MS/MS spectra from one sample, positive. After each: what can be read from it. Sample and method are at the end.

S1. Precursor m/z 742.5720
146.9819:208 "C2H5NaO4P+"
184.0735:136
537.5245:340 "C35H69O3+"
559.5067:101
682.4846:38
683.4987:1000 "C37H73NaO7P+"
742.5724:283 "precursor"
Annotation: Tentative composition C40H82NNaO7P+. Retention time: 3450 s.

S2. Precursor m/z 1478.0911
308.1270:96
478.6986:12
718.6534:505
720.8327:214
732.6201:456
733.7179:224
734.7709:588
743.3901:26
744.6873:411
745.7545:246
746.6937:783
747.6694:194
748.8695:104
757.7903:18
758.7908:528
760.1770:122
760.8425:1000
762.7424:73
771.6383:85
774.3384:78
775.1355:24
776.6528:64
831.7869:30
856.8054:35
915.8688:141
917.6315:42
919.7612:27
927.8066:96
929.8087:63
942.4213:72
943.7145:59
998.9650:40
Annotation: Tentative composition C82H156N2NaO14P2+. This ion alone may not settle the call. Much of the strong signal is not assigned to this ion. Retention time: 3463 s.

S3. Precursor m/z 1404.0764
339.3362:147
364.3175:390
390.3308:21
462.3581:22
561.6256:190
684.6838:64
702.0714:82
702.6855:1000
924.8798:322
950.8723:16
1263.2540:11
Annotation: Tentative composition C78H153N2O14P2+. This ion alone may not settle the call. Much of the strong signal is not assigned to this ion. Retention time: 3463 s.

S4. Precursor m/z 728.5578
339.3115:218
390.2988:1000 "C24H40NO3+"
587.5569:33
710.6045:111
Annotation: Tentative composition C41H79NO7P+. Retention time: 3472 s.

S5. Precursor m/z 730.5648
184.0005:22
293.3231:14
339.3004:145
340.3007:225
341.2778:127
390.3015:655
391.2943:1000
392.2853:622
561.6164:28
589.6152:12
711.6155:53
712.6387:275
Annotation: Tentative composition C41H79NO7P+. The selected precursor is its M+2 isotope peak. Retention time: 3479 s.

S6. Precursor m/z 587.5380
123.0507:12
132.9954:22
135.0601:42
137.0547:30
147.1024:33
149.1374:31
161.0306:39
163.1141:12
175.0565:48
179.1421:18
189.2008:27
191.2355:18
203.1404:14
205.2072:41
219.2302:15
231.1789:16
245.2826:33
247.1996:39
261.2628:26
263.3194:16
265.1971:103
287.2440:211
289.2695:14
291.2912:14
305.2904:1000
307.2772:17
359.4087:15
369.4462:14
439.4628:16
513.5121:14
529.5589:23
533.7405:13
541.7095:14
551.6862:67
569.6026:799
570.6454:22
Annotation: Tentative composition C39H71O3+. A better scan would help confirm this. Much of the strong signal is not assigned to this ion. Retention time: 3483 s.

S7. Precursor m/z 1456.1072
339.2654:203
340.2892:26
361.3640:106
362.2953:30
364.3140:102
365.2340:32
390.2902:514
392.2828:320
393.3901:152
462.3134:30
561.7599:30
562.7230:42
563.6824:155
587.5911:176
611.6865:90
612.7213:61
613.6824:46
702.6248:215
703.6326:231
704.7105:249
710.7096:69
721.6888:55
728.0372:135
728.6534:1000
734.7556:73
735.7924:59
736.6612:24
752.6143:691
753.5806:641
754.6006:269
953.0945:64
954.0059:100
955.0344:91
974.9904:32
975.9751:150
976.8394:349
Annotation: Tentative composition C82H157N2O14P2+. This ion alone may not settle the call. Much of the strong signal is not assigned to this ion. Retention time: 3488 s.

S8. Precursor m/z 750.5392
93.0696:20
95.0852:61 "C7H11+"
97.0648:16
97.1009:20
105.0697:15
107.0852:19
109.1010:32
111.1164:15
119.0858:13
120.9660:284
121.1009:40
123.1165:17
124.9995:37
135.1170:40
145.9977:58 "C2H6NNaO3P+"
149.1323:23
164.0082:358 "C2H8NNaO4P+"
176.9925:26
184.0733:1000
185.0770:345
186.0777:293
187.0813:62
247.2412:14
265.2522:19
287.2727:20
305.2844:71 "C21H37O+"
339.2910:13
412.2585:53 "C20H40NNaO4P+"
425.2461:19
441.2378:140 "C21H39NaO6P+"
443.2524:46 "C21H41NaO6P+"
459.2474:13
587.5398:99
609.5206:128 "C39H70NaO3+"
627.5300:28
707.4990:216 "C39H73NaO7P+"
Annotation: Composition C41H78NNaO7P+; not identified further. A better scan would help confirm this. Retention time: 3489 s.

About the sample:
Organism or sample type: Homo sapiens
Mass spectrometer: LTQ Orbitrap Velos
Run details: material: Calu-3 2B4 cells; treatment: MERS-CoV delta4b mutant infection; method: lipidomics, positive mode; time: 0 hours
Title: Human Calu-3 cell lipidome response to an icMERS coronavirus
